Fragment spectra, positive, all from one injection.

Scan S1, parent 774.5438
strong (>30%): 184.072 [C5H15NO4P+]
medium (5-30%): 123.038 124.041 137.055 181.084 [C10H13O3+] 185.079 [C9H13O4+] 209.078 253.098 [C13H18O3P+] 267.123 361.273 [C23H37O3+] 385.181 [C26H25O3+] 385.279 395.204 405.292 415.191 461.357 631.603 633.584
Call: Tentative composition C45H77NO7P+. tR 597 s.

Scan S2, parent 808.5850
strong (>30%): 146.980 184.073 [C5H15NO4P+] 603.541 625.521 749.509 [C43H74O8P+]
medium (5-30%): 86.091 95.082 123.039 197.079 [C10H13O4+] 208.000 [C5H7NO6P+] 209.080 [C11H13O4+] 267.118 [C21H15+] 385.185 467.252 [C25H40O6P+] 604.546 626.520 [C37H73NO4P+] 750.514 808.585 [precursor]
Call: Tentative composition C46H83NO8P+. Class: Glycerophospholipids. tR 835 s.

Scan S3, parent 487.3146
strong (>30%): 86.092 215.138 [C10H19N2O3+] 243.135 [C11H19N2O4+]
medium (5-30%): 84.041 102.051 155.078 157.107 [C6H13N4O+] 183.146 197.129 [C10H17N2O2+] 199.179 [C11H23N2O+] 225.169 [C11H21N4O+] 245.185 [C12H25N2O3+] 253.168 [C17H21N2+] 256.129 [C11H18N3O4+] 284.123 [C12H18N3O5+] 355.284 383.276 468.368
Call: Likely formula C23H42N4O7 ([M+H]+, ion C23H43N4O7+). This scan alone may not settle the call. tR 264 s.

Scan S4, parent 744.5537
strong (>30%): 184.073 [C5H15NO4P+]
medium (5-30%): 123.039 137.058 255.119 385.275 605.552 [C39H73O4+] 606.557
weak (<5%): 86.097 [C5H12N+] 181.080 183.063 [C9H11O4+] 209.078 211.094 237.114 269.140 361.269 413.172 439.231 744.550 [precursor]
Call: Tentative composition C41H79NO8P+. Class: Glycerophospholipids. tR 593 s.

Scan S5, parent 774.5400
strong (>30%): 184.073 [C5H15NO4P+]
medium (5-30%): 120.965 123.037 137.055 164.007 181.081 195.101 [C11H15O3+] 209.080 [C11H13O4+] 211.091 253.107 255.118 [C20H15+] 329.152 387.197 463.225 [C25H36O6P+] 633.520 731.504 [C43H72O7P+] 732.494 [C42H71NO7P+] 774.536 [precursor]
Call: Tentative composition C45H77NO7P+. tR 840 s.

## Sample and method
Source: Homo sapiens
MS platform: maXis
Material: sputum
Clinical group: cystic fibrosis
Method: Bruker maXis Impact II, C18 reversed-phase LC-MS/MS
Extract: ethyl acetate and methanol
Data set: Longitudinal CF Sputum Samples
